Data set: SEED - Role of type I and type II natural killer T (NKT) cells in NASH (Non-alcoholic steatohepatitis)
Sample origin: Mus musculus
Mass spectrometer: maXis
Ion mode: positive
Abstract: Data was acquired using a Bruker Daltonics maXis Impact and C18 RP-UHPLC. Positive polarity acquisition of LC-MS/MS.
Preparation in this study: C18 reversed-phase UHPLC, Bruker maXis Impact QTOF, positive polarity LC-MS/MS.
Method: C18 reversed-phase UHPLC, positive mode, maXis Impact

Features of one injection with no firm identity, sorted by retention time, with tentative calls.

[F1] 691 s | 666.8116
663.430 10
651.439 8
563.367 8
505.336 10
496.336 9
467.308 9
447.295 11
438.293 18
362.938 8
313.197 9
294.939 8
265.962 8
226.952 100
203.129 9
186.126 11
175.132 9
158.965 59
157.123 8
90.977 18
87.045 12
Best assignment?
Likely inorganic or metal-containing ion. A better scan would help confirm this. Estimated probability 0.74.

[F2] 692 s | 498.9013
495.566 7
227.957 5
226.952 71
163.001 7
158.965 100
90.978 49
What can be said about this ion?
Reads as salt cluster ion (C7H3O10F6Na6+). Estimated probability 0.96.

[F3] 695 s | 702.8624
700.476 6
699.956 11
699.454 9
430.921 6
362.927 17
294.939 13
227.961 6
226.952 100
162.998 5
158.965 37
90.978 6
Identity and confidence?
Reads as salt cluster ion (C7H14O21P2Na9+). A better scan would help confirm this. Estimated probability 0.80.

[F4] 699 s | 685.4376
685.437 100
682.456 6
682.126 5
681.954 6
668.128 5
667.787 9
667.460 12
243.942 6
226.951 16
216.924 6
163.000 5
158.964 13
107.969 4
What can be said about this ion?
Ion formula probably C42H63NaO4P+. Another ion of the same compound would help confirm this.

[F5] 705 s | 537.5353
537.543 3 = C34H69N2O2+ precursor
300.311 4
299.306 17 = C18H39N2O+
299.268 2
284.289 3
283.283 17
282.281 100 = C18H36NO+
281.296 15 = C18H37N2+
265.962 2
254.249 2
226.946 2
197.979 2
162.999 5
158.962 2
129.988 3
90.976 3
Identity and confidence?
Tentatively N-[2-(hexadecanoylamino)ethyl]hexadecanamide, CCCCCCCCCCCCCCCC(=O)NCCNC(=O)CCCCCCCCCCCCCCC or a related isomer (C34H68N2O2, [M+H]+). A better scan would help confirm this. Estimated probability 0.56.
Structure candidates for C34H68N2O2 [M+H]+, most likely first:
- N-[2-(hexadecanoylamino)ethyl]hexadecanamide, CCCCCCCCCCCCCCCC(=O)NCCNC(=O)CCCCCCCCCCCCCCC (56%)
- something else (44%)

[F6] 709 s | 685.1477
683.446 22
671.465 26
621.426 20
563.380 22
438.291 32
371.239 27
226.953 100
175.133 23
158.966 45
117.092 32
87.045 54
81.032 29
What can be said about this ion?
Likely inorganic or metal-containing ion. A better scan would help confirm this. Estimated probability 0.73.

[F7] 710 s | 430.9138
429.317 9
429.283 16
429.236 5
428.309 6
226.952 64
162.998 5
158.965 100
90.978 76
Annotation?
Likely inorganic or metal-containing ion. Estimated probability 0.80.

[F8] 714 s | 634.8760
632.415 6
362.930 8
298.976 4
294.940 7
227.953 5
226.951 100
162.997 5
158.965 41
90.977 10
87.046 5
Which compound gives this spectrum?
Likely inorganic or metal-containing ion. Estimated probability 0.80.

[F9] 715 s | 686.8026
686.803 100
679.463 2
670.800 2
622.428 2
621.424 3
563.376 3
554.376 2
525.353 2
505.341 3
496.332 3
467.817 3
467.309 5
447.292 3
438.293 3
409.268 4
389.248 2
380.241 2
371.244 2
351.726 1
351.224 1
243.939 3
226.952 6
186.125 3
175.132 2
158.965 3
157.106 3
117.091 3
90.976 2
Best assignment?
Likely inorganic or metal-containing ion. A better scan would help confirm this. Estimated probability 0.50.

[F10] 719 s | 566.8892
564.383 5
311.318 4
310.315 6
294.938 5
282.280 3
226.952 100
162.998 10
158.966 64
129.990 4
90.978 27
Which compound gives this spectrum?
Likely inorganic or metal-containing ion. Estimated probability 0.80.

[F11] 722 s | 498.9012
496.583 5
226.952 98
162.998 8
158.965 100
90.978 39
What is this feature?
Likely inorganic or metal-containing ion. Estimated probability 0.80.

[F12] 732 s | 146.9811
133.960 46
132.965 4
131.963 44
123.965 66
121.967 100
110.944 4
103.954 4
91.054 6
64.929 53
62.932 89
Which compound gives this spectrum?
Likely inorganic or metal-containing ion. Estimated probability 0.80.

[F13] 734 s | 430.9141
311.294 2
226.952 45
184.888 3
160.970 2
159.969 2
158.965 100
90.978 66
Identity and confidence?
Reads as salt cluster ion (C6H6O12Na7+). Estimated probability 0.84.

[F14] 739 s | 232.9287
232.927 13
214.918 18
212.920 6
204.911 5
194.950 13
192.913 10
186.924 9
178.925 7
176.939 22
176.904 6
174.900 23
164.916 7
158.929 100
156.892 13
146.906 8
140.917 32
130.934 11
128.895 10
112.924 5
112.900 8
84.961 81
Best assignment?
Likely inorganic or metal-containing ion. Estimated probability 0.80.

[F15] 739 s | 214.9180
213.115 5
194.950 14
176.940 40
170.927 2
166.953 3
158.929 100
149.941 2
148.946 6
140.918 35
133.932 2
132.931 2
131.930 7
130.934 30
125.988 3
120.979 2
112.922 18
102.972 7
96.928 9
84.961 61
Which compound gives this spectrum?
Likely inorganic or metal-containing ion. Estimated probability 0.80.
